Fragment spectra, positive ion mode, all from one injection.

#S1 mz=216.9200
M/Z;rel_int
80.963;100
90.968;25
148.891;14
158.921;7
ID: Likely inorganic or metal-containing ion. (p = 0.65). Retention 106 s.

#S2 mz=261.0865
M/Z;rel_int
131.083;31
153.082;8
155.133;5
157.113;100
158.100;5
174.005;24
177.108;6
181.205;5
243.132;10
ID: Composition C8H18N2NaO4S+; not identified further. A better scan would help confirm this. Much of the strong signal is not assigned to this ion. Retention 108 s.

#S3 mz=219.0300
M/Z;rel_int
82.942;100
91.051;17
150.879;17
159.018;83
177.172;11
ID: Likely inorganic or metal-containing ion. A better scan would help confirm this. (p = 0.78). Retention 107 s.

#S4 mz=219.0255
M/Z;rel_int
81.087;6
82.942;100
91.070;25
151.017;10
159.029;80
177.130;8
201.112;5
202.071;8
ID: Likely inorganic or metal-containing ion. A better scan would help confirm this. (p = 0.78). Retention 109 s.

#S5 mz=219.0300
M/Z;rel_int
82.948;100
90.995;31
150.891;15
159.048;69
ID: Likely inorganic or metal-containing ion. A better scan would help confirm this. (p = 0.78). Retention 106 s.

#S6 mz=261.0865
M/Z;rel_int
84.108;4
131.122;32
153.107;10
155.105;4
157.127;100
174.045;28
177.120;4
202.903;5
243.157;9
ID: Composition C8H18N2NaO4S+; not identified further. A better scan would help confirm this. Much of the strong signal is not assigned to this ion. Retention 107 s.

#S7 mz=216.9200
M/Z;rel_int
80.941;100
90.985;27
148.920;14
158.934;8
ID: Likely inorganic or metal-containing ion. (p = 0.65). Retention 107 s.

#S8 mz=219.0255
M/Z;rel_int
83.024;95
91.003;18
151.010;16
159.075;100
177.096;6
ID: Likely inorganic or metal-containing ion. A better scan would help confirm this. (p = 0.78). Retention 108 s.

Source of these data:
Sample origin: Homo sapiens
Acquired on: LTQ Orbitrap Velos (Thermo Scientific)
Material: maternal plasma
Project: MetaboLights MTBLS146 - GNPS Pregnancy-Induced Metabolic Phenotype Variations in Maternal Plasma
Keywords: Homo sapiens
